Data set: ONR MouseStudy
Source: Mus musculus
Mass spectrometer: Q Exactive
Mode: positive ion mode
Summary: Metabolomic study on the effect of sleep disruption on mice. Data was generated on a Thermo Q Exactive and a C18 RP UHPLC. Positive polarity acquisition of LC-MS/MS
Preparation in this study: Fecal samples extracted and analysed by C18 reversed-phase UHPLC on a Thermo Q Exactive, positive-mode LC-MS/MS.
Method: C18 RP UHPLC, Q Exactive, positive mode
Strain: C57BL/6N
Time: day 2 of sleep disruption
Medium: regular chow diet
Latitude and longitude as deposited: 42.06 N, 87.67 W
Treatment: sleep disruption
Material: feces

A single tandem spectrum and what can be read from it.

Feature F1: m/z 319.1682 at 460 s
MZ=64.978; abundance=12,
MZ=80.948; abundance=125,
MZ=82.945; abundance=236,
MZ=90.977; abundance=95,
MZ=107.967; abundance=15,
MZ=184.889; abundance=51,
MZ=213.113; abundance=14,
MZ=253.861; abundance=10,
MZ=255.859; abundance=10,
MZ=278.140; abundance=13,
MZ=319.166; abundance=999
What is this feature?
Ion formula probably C18H19N6+. This ion alone may not settle the call.
